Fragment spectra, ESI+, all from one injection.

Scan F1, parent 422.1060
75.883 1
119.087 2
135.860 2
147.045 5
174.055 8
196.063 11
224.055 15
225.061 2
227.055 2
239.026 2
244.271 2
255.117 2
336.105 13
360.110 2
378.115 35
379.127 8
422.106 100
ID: C17H21NNaO10+; most likely C17H21NO10 as [M+Na]+. No structure assigned. A better scan would help confirm this. Estimated probability 0.88. RT 1.9 min.
Annotated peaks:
- m/z 119.087 C9H11+
- m/z 147.045 C9H7O2+
- m/z 174.055 C10H8NO2+
- m/z 224.055 C10H10NO5+
- m/z 225.061 C7H13O8+
- m/z 227.055 C10H11O6+
- m/z 336.105 C14H19NNaO7+ (loss of C3H2O3)
- m/z 378.115 C16H21NNaO8+ (loss of CO2)
- m/z 422.106 precursor

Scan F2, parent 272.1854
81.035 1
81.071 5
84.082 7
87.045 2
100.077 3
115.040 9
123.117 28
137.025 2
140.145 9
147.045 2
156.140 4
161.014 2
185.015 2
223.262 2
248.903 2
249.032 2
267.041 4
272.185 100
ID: C14H26NO4+; most likely C14H25NO4 as [M+H]+. No structure assigned. A better scan would help confirm this. Estimated probability 0.74. RT 1.9 min.
Annotated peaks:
- m/z 81.071 C6H9+
- m/z 100.077 C5H10NO+
- m/z 123.117 C9H15+
- m/z 147.045 C9H7O2+
- m/z 272.185 precursor
Chance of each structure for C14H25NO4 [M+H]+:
- 0.25 CC1(C)CC(OC(=O)CCCC(=O)O)CC(C)(C)N1
- 0.06 COC(=O)CCC(=O)OC1CC(C)(C)NC(C)(C)C1
- 0.04 CC(CC(=O)OC1CC(C)(C)NC(C)(C)C1)C(=O)O
- 0.65 something else

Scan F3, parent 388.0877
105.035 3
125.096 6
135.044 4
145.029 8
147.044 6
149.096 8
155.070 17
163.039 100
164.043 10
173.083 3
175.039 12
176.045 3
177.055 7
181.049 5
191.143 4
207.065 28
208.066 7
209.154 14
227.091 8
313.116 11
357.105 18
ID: C15H18NO11+; most likely C15H14O11 as [M+NH4]+. No structure assigned. A better scan would help confirm this. Estimated probability 0.84. RT 1.9 min.
Annotated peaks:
- m/z 125.096 C8H13O+
- m/z 135.044 C8H7O2+
- m/z 145.029 C9H5O2+
- m/z 147.044 C9H7O2+
- m/z 149.096 C10H13O+
- m/z 155.070 C8H11O3+
- m/z 163.039 C9H7O3+
- m/z 175.039 C10H7O3+
- m/z 177.055 C10H9O3+
- m/z 181.049 C9H9O4+
- m/z 207.065 C11H11O4+
- m/z 227.091 C11H15O5+
Chance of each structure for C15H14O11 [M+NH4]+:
- 0.19 2-O-Caffeoylhydroxycitric acid, O=C(O)CC(O)(C(=O)O)C(OC(=O)C=Cc1ccc(O)c(O)c1)C(=O)O
- 0.81 something else

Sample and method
Source: Zea mays
Acquired on: Q-Exactive
Sample: health: healthy; method: Q-Exactive LC-MS/MS
Data set: 3D-Maize I
